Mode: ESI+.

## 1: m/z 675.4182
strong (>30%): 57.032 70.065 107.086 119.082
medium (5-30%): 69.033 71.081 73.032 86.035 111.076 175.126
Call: By mass alone: 107.086 C8H11+, 70.065 C4H8N+, 57.032 C3H5O+. Possible markers: 70.065 (proline immonium). No confident formula. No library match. Elutes at 3.2 min.

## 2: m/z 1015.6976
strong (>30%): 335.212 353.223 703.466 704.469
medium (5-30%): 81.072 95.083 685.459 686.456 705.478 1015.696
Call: Ion formula probably C57H100NaO13+. Confidence 0.52. Elutes at 3.2 min.
Peak formulas, by exact mass: 703.466 C37H67O12+ | 1015.696 C57H100NaO13+ precursor

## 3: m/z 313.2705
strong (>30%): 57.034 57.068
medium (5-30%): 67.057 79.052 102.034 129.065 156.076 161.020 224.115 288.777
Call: The ion is C19H37O3+. This scan alone may not settle the call. Much of the strong signal is not assigned to this ion. Elutes at 2.8 min.

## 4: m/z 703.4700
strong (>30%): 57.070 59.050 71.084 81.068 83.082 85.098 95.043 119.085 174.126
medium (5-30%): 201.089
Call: By mass alone: 59.050 C3H7O+, 57.070 C4H9+. No confident formula. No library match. Elutes at 2.9 min.

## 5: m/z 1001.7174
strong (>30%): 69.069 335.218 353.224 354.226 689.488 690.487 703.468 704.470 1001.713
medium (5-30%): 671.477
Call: Ion formula probably C57H102NaO12+. Elutes at 3.5 min.
Peak formulas, by exact mass: 69.069 C5H9+ | 703.468 C39H68NaO9+ | 1001.713 C57H102NaO12+ precursor

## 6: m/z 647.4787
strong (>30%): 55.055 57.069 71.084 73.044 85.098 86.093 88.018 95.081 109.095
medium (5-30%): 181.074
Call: By mass alone: 71.084 C5H11+, 57.069 C4H9+, 55.055 C4H7+. No confident formula. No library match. Elutes at 3.3 min.

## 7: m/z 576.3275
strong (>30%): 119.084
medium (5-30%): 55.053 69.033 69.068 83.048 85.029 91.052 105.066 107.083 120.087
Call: By mass alone: 85.029 C4H5O2+, 55.053 C4H7+. No confident formula. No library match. Elutes at 2.8 min.

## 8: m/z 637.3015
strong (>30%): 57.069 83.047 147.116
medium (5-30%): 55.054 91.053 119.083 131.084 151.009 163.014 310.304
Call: By mass alone: 57.069 C4H9+, 55.054 C4H7+. No confident formula. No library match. Elutes at 2.9 min.

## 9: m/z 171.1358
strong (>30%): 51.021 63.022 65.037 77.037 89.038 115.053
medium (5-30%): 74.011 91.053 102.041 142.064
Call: No confident formula. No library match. Elutes at 2.9 min.

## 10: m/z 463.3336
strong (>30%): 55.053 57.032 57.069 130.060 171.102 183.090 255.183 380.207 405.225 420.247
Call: By mass alone: 57.069 C4H9+, 57.032 C3H5O+, 55.053 C4H7+. No confident formula. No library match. Elutes at 3.1 min.

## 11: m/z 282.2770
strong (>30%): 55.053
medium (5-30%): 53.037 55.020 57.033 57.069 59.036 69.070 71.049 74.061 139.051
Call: Tentatively the lipid FA 18:1 amide (C18H35NO, [M+H]+). Confidence 0.58. Elutes at 2.8 min.
Peak formulas, by exact mass: 53.037 C4H5+ | 55.053 C4H7+ | 57.033 C3H5O+ | 57.069 C4H9+ | 69.070 C5H9+ | 71.049 C4H7O+ | 74.061 C3H8NO+

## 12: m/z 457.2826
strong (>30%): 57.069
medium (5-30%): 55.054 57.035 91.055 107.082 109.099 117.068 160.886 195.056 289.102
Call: C28H42O3P+; most likely C28H41O3P as [M+H]+. No structure assigned. Confidence 0.89. Elutes at 3.0 min.
Peak formulas, by exact mass: 55.054 C4H7+ | 57.069 C4H9+ | 91.055 C7H7+ | 117.068 C9H9+

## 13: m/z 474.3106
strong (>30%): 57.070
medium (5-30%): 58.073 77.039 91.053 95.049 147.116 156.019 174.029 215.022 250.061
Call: Ion formula probably C28H45NO3P+. Confidence 0.79. Elutes at 3.0 min.
Peak formulas, by exact mass: 57.070 C4H9+ | 77.039 C6H5+ | 91.053 C7H7+ | 147.116 C11H15+ | 174.029 C6H9NO3P+ | 250.061 C12H13NO3P+
Structure candidates for C28H44NO3P [M+H]+, most likely first: CC(C)(C)c1ccc(OP(N)(=O)Oc2ccc(C(C)(C)C)cc2C(C)(C)C)c(C(C)(C)C)c1 (in silico): 0.15 | other: 0.85

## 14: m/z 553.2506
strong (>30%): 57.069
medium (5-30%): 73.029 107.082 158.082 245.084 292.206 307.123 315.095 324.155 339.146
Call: By mass alone: 73.029 C3H5O2+, 57.069 C4H9+. No confident formula. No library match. Elutes at 2.8 min.

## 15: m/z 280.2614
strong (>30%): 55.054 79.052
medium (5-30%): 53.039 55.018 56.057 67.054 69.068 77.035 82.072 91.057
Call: Ion formula probably C18H34NO+. This scan alone may not settle the call. Confidence 0.81. Elutes at 2.9 min.
Peak formulas, by exact mass: 53.039 C4H5+ | 55.018 C3H3O+ | 55.054 C4H7+ | 67.054 C5H7+ | 69.068 C5H9+

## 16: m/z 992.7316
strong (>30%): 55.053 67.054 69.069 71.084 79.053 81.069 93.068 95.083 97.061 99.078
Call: Ion formula probably C57H102NO12+. Confidence 0.89. Elutes at 3.4 min.
Peak formulas, by exact mass: 55.053 C4H7+ | 67.054 C5H7+ | 69.069 C5H9+ | 71.084 C5H11+ | 79.053 C6H7+ | 81.069 C6H9+ | 93.068 C7H9+

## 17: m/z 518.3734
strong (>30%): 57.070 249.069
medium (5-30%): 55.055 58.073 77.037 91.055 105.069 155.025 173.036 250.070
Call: C31H53NO3P+; most likely C31H49O3P as [M+NH4]+. No structure assigned. Class: Benzene and substituted derivatives. Confidence 0.86. Elutes at 3.2 min.
Peak formulas, by exact mass: 55.055 C4H7+ | 57.070 C4H9+ | 77.037 C6H5+ | 91.055 C7H7+ | 105.069 C8H9+

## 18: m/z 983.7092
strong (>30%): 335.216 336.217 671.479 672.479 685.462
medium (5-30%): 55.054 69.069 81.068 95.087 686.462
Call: C57H100NaO11+; most likely C57H100O11 as [M+Na]+. No structure assigned. Class: Glycerolipids. Confidence 0.94. Elutes at 3.5 min.
Peak formulas, by exact mass: 55.054 C4H7+ | 69.069 C5H9+ | 335.216 C18H32NaO4+

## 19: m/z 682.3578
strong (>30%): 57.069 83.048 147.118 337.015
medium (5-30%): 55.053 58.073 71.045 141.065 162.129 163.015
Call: By mass alone: 57.069 C4H9+, 55.053 C4H7+. No confident formula. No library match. Elutes at 2.9 min.

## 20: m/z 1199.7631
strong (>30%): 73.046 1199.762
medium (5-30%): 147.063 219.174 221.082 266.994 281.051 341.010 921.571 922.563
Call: The ion is C73H108NaO12+. Class: Carboxylic acids and derivatives. This scan alone may not settle the call. Confidence 0.90. Elutes at 3.4 min.
Peak formulas, by exact mass: 219.174 C15H23O+ | 221.082 C12H13O4+ | 281.051 C9H13O10+ | 1199.762 C73H108NaO12+ precursor

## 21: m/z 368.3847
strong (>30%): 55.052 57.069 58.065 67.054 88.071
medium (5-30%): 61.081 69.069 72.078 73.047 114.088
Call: By mass alone: 69.069 C5H9+, 58.065 C3H8N+, 57.069 C4H9+. No confident formula. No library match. Elutes at 3.4 min.

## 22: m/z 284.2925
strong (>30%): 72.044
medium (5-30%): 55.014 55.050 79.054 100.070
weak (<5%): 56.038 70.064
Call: C18H38NO+; most likely C18H37NO as [M+H]+. No structure assigned. Confidence 0.71. Elutes at 3.3 min.
Peak formulas, by exact mass: 70.064 C4H8N+ | 72.044 C3H6NO+ | 79.054 C6H7+

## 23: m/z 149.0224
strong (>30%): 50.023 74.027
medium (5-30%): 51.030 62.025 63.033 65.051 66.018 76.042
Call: Ion formula probably C8H5O3+. Much of the strong signal is not assigned to this ion. Elutes at 3.1 min.

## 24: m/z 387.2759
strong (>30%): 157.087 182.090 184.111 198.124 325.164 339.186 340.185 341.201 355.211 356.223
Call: Ion formula probably C27H35N2+. Much of the strong signal is not assigned to this ion. Elutes at 3.0 min.

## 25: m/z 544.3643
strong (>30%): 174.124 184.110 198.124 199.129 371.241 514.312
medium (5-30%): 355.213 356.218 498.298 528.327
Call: Ion formula probably C38H46N3+. This scan alone may not settle the call. Much of the strong signal is not assigned to this ion. Elutes at 3.0 min.

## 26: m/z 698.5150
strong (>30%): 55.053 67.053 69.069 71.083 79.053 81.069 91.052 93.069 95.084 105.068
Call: Ion formula probably C39H72NO9+. Elutes at 2.9 min.
Peak formulas, by exact mass: 55.053 C4H7+ | 67.053 C5H7+ | 69.069 C5H9+ | 79.053 C6H7+ | 81.069 C6H9+ | 91.052 C7H7+ | 93.069 C7H9+ | 95.084 C7H11+ | 105.068 C8H9+

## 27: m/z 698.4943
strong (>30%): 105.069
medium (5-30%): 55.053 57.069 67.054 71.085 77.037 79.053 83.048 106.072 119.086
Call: By mass alone: 119.086 C9H11+, 71.085 C5H11+, 57.069 C4H9+, 55.053 C4H7+. No confident formula. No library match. Elutes at 3.3 min.

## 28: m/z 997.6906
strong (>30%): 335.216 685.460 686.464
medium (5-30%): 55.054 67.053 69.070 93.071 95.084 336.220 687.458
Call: Ion formula probably C57H98NaO12+. Elutes at 3.3 min.
Peak formulas, by exact mass: 55.054 C4H7+ | 69.070 C5H9+ | 93.071 C7H9+ | 335.216 C18H32NaO4+ | 687.458 C35H68NaO11+

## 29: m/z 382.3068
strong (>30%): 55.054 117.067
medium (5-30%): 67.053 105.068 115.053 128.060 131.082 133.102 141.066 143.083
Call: By mass alone: 55.054 C4H7+. No confident formula. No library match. Elutes at 2.9 min.

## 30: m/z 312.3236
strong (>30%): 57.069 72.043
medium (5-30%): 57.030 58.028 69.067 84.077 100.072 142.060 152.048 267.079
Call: C20H42NO+; most likely C20H41NO as [M+H]+. No structure assigned. Confidence 0.88. Elutes at 3.5 min.
Peak formulas, by exact mass: 57.069 C4H9+ | 58.028 C2H4NO+ | 72.043 C3H6NO+

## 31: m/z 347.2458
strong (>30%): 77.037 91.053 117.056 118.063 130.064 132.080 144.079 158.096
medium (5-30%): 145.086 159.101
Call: Ion formula probably C24H31N2+. Confidence 0.57. Elutes at 2.8 min.
Peak formulas, by exact mass: 77.037 C6H5+ | 91.053 C7H7+ | 118.063 C8H8N+ | 130.064 C9H8N+ | 132.080 C9H10N+ | 144.079 C10H10N+ | 158.096 C11H12N+
Structure candidates for C24H30N2 [M+H]+, most likely first: CC1=CC(C)(C)Nc2ccc(C3(C)CC(C)(C)Nc4ccccc43)cc21: 0.16 | other: 0.84

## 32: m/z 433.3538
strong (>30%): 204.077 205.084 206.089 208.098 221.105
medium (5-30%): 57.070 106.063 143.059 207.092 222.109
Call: By mass alone: 57.070 C4H9+. No confident formula. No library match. Elutes at 3.5 min.

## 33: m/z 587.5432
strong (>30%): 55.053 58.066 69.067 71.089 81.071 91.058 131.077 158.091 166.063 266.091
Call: Ion formula probably C36H72N2NaO2+. Another ion of the same compound would help confirm this. Elutes at 3.1 min.

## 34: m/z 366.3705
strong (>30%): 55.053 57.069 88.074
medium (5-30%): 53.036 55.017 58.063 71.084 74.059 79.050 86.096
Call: By mass alone: 86.096 C5H12N+, 74.059 C3H8NO+, 71.084 C5H11+, 58.063 C3H8N+, 57.069 C4H9+, 55.053 C4H7+, 55.017 C3H3O+. No confident formula. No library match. Elutes at 3.4 min.

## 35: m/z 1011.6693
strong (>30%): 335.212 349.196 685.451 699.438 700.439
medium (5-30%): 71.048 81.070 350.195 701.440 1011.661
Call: Ion formula probably C57H96NaO13+. Elutes at 3.2 min.
Peak formulas, by exact mass: 71.048 C4H7O+ | 81.070 C6H9+ | 1011.661 C57H96NaO13+ precursor

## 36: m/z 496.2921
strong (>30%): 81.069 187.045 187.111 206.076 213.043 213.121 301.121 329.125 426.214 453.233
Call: Ion formula probably C28H44NNaO3P+. Another ion of the same compound would help confirm this. Elutes at 3.0 min.

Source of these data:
Source: Antarctic bacteria
MS platform: Agilent QTOF
Study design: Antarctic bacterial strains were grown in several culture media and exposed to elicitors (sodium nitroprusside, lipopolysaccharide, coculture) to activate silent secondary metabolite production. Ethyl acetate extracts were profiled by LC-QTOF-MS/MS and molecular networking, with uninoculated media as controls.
Medium: ES
Dataset: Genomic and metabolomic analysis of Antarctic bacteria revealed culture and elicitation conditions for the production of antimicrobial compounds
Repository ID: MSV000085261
